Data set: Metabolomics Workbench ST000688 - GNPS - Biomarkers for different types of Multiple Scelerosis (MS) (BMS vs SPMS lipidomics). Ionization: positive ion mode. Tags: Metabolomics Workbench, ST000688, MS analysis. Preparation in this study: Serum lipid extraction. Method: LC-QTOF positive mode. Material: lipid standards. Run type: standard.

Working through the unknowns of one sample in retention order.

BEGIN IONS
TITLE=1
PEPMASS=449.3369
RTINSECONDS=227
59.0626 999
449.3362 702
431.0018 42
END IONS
Best ion formula, uncertain: C26H45N2O4+. A better scan would help confirm this. Some main peaks are unassigned, so the spectrum may be mixed.

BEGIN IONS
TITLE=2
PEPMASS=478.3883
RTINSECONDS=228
88.1125 999 C5H14N+
478.3867 322 C29H52NO4+ precursor
88.0760 169 C4H10NO+
END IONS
Best ion formula, uncertain: C29H52NO4+.

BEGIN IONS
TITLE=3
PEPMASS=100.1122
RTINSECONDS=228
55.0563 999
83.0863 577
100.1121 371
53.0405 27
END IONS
The ion is C6H14N+. Some main peaks are unassigned, so the spectrum may be mixed.

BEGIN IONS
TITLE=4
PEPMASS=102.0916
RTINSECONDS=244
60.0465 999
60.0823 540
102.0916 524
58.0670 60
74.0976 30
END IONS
Best ion formula, uncertain: C5H12NO+.

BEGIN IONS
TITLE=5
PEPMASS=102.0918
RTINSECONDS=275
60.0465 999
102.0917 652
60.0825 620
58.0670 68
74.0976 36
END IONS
Best ion formula, uncertain: C5H12NO+.

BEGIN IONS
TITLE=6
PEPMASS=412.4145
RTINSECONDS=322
412.4150 999 C26H54NO2+ precursor
230.2468 607 C14H32NO+ loss of C12H22O
100.1124 106 C6H14N+
212.2365 99 C14H30N+
227.2005 67 C14H27O2+ loss of C12H27N
376.3162 40
301.1399 28
88.1132 24
394.4027 23
395.3914 20
326.0006 13
END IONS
Tentatively N-dodecyl-N-(2-hydroxyethyl)dodecanamide, CCCCCCCCCCCCN(CCO)C(=O)CCCCCCCCCCC or a related isomer (C26H53NO2, [M+H]+). Likely class: Fatty Acyls.
Ranked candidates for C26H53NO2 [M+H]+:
- N-dodecyl-N-(2-hydroxyethyl)dodecanamide, CCCCCCCCCCCCN(CCO)C(=O)CCCCCCCCCCC: 0.51
- CCCCCCCCCCCC(=O)NCCCCCCCCCCCCCCO (in silico): 0.03
- not listed: 0.46

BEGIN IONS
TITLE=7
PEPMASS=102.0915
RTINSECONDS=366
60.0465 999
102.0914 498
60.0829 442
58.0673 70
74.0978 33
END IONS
Best ion formula, uncertain: C5H12NO+.

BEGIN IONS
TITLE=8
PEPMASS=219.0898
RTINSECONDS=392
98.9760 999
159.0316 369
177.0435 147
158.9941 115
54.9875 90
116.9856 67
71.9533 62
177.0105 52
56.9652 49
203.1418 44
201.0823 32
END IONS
Reads as metal adduct ion.
